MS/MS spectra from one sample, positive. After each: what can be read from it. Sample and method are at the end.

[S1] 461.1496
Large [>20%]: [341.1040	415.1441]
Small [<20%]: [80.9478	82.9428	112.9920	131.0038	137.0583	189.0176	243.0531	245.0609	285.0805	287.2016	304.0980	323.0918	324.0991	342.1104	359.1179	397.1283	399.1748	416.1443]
Losses from the precursor: CH2O2 to 415.1441. Candidate ion formulas, none certain: C21H25N4O6S+ (score 0.45, explains 79%). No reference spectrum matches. Elutes at 287 s.

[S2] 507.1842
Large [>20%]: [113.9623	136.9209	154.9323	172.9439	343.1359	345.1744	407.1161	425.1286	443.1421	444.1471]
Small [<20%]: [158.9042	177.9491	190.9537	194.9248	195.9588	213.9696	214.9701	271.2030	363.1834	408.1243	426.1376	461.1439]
No confident formula. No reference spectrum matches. Elutes at 299 s.

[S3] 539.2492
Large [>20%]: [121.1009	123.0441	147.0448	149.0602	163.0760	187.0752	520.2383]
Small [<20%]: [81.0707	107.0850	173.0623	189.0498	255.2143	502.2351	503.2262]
Fragments with one fitting formula: 123.0441 C7H7O2+, 121.1009 C9H13+, 81.0707 C6H9+. No confident formula. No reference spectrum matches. Elutes at 319 s.

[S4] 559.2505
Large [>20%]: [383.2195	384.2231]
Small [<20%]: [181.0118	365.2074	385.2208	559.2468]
Tentative composition C28H40NaO10+. Estimated probability 0.51. Elutes at 355 s.
Peak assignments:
181.0118 = C6H6NaO5+
383.2195 = C22H32NaO4+ (C6H8O6 lost)
385.2208 = C18H34NaO7+ (C10H6O3 lost)
559.2468 = precursor

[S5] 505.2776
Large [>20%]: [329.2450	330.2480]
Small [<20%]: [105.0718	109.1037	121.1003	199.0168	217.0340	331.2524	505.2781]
Ion C26H42NaO8+, likely [M+Na]+ of C26H42O8; structure open. Estimated probability 0.90. Elutes at 361 s.
Peak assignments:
217.0340 = C8H9O7+
329.2450 = C20H34NaO2+ (C6H8O6 lost)
505.2781 = precursor

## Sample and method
Species: Homo sapiens
Mass spectrometer: maXis
Preparation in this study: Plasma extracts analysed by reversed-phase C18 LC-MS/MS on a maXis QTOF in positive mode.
Sample: method: C18 reversed phase, positive mode, maXis QTOF; material: blood plasma
Project: ONR - Human-Plasma - QTOF
Repository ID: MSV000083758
